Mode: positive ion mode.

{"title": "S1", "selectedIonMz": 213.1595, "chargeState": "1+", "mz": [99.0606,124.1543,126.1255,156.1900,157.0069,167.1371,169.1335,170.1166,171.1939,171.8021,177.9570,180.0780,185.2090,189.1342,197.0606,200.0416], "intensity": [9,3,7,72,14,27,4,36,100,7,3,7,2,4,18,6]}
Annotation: Composition C11H21N2O2+; not identified further. This scan alone may not settle the call. Some main peaks are unassigned, so the spectrum may be mixed. tR 48.7 min.

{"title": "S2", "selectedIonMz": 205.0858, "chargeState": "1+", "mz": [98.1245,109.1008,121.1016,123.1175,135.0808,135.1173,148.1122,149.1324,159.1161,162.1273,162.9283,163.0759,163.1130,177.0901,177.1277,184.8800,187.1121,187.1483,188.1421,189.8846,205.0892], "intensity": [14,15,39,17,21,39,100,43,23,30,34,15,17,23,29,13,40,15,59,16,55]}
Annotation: Best ion formula, uncertain: C12H13O3+. This spectrum alone may not be enough to confirm it. tR 40.0 min.

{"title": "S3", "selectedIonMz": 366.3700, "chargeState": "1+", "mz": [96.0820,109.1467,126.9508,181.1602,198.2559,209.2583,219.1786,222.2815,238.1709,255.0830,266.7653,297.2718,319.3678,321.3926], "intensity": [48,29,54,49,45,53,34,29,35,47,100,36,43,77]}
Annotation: Best ion formula, uncertain: C24H48NO+. This scan alone may not settle the call. Some main peaks are unassigned, so the spectrum may be mixed. tR 44.9 min.

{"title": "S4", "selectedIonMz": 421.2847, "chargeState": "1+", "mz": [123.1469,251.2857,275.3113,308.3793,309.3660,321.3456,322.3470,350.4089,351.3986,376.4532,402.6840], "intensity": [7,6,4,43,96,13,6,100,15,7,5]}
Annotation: Best ion formula, uncertain: C27H37N2O2+. This scan alone may not settle the call. tR 42.6 min.

{"title": "S5", "selectedIonMz": 224.2121, "chargeState": "1+", "mz": [91.0546,93.0699,96.0808,98.0964,100.1122,110.0965,111.0803,112.1118,121.0649,122.0961,124.1122,125.1073,126.1274,127.1229,138.1279,139.1232,141.1390,152.1432,153.1385,155.1538,164.1067,164.1433,165.0545,165.1389,166.9562,167.1160,167.1541,167.9938,181.1692,182.1174,182.1537,188.1064,206.1166,206.1551,207.1851,224.2143], "intensity": [6,25,7,19,31,21,6,15,27,7,14,49,6,6,18,5,6,16,20,8,28,80,69,16,8,9,100,8,19,13,50,7,23,5,32,41], "annotation": ["C7H7+","C7H9+","C6H10N+","C6H12N+","C6H14N+","C7H12N+","","C7H14N+","","C8H12N+","C8H14N+","C7H13N2+","C8H16N+","C7H15N2+","C9H16N+","C8H15N2+","C8H17N2+","C10H18N+","C9H17N2+","C9H19N2+","","C11H18N+","","C10H17N2+","","","C10H19N2+","","C11H21N2+","","","","","","C13H23N2+","C13H26N3+ (precursor)"]}
Annotation: Likely formula C13H25N3 ([M+H]+, ion C13H26N3+). This scan alone may not settle the call. Confidence 0.78. tR 43.9 min.

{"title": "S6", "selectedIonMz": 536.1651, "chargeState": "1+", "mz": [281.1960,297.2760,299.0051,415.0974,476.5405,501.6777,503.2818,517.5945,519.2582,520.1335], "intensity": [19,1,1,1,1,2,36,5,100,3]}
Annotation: Likely siloxane background ion. This scan alone may not settle the call. Confidence 0.93. tR 44.0 min.

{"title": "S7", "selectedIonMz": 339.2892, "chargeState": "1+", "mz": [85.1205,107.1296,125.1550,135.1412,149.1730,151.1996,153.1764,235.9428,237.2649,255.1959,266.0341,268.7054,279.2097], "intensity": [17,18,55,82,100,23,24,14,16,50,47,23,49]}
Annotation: Composition C21H39O3+; not identified further. This scan alone may not settle the call. Some main peaks are unassigned, so the spectrum may be mixed. tR 44.4 min.

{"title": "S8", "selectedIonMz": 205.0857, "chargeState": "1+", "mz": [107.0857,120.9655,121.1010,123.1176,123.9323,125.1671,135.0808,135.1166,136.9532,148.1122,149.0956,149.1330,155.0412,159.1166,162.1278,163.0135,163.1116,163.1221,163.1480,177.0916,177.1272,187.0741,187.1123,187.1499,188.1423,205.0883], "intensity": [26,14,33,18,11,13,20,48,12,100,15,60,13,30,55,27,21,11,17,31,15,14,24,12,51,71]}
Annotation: Best ion formula, uncertain: C12H13O3+. This spectrum alone may not be enough to confirm it. tR 42.1 min.

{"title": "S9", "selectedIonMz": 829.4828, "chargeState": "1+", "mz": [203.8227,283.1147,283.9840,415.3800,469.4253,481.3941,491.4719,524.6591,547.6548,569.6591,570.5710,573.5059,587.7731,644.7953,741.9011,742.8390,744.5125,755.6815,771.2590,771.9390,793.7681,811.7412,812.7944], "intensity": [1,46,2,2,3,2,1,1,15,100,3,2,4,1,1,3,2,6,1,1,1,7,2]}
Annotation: Composition C41H75NaO13P+; not identified further. This scan alone may not settle the call. Some main peaks are unassigned, so the spectrum may be mixed. tR 43.9 min.

{"title": "S10", "selectedIonMz": 224.2121, "chargeState": "1+", "mz": [93.0695,98.0964,100.1118,110.0963,112.1120,113.1074,121.0648,122.0959,124.1120,125.1071,127.1231,138.1274,139.1235,141.1388,152.1430,153.1386,155.1550,164.0735,164.1065,164.1432,165.0544,165.1382,166.1234,167.1172,167.1541,167.9922,181.1695,182.0812,182.1167,182.1535,188.1066,206.1168,206.1549,207.1483,207.1855,224.2140], "intensity": [10,18,19,16,9,5,15,5,15,44,8,17,6,12,16,16,6,5,29,64,46,14,7,10,100,6,29,6,10,45,6,14,7,4,27,63], "annotation": ["C7H9+","C6H12N+","C6H14N+","C7H12N+","C7H14N+","C6H13N2+","","C8H12N+","C8H14N+","C7H13N2+","C7H15N2+","C9H16N+","C8H15N2+","C8H17N2+","C10H18N+","C9H17N2+","C9H19N2+","","","C11H18N+","","C10H17N2+","","","C10H19N2+","","C11H21N2+","","","","","","","","C13H23N2+","C13H26N3+ (precursor)"]}
Annotation: Likely formula C13H25N3 ([M+H]+, ion C13H26N3+). This scan alone may not settle the call. Confidence 0.79. tR 40.1 min.

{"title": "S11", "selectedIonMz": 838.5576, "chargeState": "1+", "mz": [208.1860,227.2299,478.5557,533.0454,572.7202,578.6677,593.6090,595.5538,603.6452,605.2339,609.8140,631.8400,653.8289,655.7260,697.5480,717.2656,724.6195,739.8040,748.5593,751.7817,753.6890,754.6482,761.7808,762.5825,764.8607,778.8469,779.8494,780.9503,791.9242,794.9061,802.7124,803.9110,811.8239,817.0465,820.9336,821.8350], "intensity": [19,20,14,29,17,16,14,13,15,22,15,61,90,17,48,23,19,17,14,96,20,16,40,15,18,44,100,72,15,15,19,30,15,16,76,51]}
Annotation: Best ion formula, uncertain: C46H81NO10P+. tR 44.7 min.

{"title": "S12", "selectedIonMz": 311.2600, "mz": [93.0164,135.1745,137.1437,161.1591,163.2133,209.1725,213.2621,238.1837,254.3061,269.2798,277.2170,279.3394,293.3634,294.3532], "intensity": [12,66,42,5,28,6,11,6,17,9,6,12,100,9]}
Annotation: Best ion formula, uncertain: C19H35O3+. This scan alone may not settle the call. Some main peaks are unassigned, so the spectrum may be mixed. tR 43.8 min.

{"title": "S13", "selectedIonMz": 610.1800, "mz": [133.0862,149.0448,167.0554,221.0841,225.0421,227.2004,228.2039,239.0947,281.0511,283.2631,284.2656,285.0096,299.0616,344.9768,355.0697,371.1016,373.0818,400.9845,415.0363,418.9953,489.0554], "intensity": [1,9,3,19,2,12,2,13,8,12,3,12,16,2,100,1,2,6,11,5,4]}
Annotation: Likely siloxane background ion. This scan alone may not settle the call. Confidence 0.82. tR 44.7 min.

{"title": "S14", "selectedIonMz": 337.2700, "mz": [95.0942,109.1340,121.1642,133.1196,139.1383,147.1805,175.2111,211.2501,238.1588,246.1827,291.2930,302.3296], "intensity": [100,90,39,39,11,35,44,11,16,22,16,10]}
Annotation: Composition C21H37O3+; not identified further. This scan alone may not settle the call. Some main peaks are unassigned, so the spectrum may be mixed. tR 46.0 min.

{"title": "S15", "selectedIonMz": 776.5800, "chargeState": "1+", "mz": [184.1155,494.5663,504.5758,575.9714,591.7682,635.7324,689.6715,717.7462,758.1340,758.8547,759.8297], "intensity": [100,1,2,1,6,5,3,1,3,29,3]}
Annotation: Best ion formula, uncertain: C42H83NO9P+. This scan alone may not settle the call. Some main peaks are unassigned, so the spectrum may be mixed. tR 42.8 min.

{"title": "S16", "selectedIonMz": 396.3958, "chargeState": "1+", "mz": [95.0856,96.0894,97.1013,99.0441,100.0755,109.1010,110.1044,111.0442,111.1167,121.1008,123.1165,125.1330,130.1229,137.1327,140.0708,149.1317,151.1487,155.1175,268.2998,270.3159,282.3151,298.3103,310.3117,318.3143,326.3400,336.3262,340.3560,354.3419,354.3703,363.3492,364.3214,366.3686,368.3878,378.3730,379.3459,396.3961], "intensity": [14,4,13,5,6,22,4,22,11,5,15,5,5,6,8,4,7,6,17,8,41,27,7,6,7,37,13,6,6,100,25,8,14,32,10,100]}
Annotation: By mass alone: 151.1487 C11H19+, 137.1327 C10H17+, 125.1330 C9H17+, 123.1165 C9H15+, 111.1167 C8H15+, 109.1010 C8H13+, 97.1013 C7H13+, 95.0856 C7H11+. tR 41.6 min.

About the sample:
Species: Homo sapiens
Acquired on: LTQ Orbitrap Velos
Time: 0 h
Material: primary human airway epithelial cells
Method: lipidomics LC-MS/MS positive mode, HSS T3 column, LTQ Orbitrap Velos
Treatment: icMERS-CoV infection
Study: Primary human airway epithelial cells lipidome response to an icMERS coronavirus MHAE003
